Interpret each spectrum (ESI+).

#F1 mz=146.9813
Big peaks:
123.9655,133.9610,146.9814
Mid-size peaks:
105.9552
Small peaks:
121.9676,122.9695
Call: Reads as inorganic or metal-containing ion. Retention 322 s.

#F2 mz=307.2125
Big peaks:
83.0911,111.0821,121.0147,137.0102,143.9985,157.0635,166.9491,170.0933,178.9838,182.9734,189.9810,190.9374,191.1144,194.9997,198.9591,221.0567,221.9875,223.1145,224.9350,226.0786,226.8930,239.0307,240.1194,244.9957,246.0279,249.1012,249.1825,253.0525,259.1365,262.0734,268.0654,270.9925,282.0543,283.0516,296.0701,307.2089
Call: No confident match or formula. Retention 318 s.

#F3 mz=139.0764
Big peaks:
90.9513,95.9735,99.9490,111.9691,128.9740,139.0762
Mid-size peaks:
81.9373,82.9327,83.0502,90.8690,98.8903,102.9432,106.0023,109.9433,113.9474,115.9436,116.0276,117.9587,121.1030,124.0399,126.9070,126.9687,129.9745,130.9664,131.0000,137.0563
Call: No annotation. Retention 315 s.

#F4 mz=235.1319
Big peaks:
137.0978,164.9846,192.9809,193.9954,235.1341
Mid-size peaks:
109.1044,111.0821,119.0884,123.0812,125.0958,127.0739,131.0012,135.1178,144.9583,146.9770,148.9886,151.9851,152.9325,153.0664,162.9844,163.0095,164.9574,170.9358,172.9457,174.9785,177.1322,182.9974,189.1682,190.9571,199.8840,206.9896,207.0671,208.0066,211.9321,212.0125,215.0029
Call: No annotation. Retention 320 s.

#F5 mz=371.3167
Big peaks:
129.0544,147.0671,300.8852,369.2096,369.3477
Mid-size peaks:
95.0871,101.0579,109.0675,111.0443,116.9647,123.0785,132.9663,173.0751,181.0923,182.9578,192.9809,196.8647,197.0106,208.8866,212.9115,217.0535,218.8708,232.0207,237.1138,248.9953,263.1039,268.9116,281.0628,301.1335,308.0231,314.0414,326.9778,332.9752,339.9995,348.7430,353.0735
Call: Best ion formula, uncertain: C22H43O4+. Much of the strong signal is not assigned to this ion. Retention 315 s.

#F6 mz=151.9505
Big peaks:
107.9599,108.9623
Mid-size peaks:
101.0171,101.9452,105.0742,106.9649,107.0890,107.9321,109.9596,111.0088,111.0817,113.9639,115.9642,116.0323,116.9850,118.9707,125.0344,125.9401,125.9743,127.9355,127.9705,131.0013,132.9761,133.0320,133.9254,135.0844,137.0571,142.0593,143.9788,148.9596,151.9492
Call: Reads as inorganic or metal-containing ion. Retention 318 s.

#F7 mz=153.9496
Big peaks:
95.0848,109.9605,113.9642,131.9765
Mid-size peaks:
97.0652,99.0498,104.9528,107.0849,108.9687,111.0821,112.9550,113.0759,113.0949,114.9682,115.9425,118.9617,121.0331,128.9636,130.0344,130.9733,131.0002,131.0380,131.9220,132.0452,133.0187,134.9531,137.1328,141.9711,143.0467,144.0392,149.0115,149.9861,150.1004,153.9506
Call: Mass differences fit CO2 to 109.9605. Retention 320 s.

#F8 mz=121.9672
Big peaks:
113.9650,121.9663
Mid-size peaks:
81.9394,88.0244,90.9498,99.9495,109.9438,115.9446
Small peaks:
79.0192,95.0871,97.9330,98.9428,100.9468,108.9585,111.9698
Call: Reads as inorganic or metal-containing ion. Retention 313 s.

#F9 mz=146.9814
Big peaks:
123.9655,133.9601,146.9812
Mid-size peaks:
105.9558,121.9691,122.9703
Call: Reads as inorganic or metal-containing ion. Retention 320 s.

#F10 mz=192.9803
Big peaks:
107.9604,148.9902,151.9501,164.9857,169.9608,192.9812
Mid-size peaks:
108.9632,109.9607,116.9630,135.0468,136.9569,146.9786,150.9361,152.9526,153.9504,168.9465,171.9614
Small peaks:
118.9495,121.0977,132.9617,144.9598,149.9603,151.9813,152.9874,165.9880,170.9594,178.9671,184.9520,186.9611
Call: Reads as inorganic or metal-containing ion. Retention 322 s.

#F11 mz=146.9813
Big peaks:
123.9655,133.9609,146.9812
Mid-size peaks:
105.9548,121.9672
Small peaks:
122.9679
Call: Reads as inorganic or metal-containing ion. Retention 314 s.

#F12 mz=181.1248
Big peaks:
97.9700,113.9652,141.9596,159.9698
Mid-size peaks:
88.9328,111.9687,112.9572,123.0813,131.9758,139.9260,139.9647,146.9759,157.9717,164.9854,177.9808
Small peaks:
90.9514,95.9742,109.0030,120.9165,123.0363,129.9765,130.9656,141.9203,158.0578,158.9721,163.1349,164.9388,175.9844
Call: Reads as inorganic or metal-containing ion. Retention 322 s.

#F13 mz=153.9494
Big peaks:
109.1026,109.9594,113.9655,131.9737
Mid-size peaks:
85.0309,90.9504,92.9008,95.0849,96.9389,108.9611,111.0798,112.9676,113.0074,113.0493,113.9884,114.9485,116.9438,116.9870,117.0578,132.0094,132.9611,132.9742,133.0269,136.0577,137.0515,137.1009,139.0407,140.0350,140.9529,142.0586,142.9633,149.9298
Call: Mass differences fit CO2 to 109.9594. Retention 323 s.

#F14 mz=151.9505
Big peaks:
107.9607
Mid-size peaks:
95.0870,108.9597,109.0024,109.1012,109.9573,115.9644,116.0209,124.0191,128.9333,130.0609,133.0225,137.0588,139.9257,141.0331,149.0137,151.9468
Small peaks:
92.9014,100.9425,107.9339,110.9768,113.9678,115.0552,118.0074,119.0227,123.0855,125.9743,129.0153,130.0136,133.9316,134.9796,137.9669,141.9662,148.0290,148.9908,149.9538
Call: Mass differences fit CO2 to 107.9607. Retention 316 s.

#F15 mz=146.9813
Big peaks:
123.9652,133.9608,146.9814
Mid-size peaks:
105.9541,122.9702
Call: Reads as inorganic or metal-containing ion. Retention 321 s.

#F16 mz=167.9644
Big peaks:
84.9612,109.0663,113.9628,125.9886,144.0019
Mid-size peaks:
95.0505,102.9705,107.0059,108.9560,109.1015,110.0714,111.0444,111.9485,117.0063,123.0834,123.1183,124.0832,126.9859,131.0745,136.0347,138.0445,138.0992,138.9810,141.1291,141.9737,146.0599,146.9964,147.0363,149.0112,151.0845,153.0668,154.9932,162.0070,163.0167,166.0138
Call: No annotation. Retention 316 s.

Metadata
MS platform: maXis 4G
Study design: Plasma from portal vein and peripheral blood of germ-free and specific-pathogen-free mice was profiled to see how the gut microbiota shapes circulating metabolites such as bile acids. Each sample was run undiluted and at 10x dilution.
Run type: blank
Data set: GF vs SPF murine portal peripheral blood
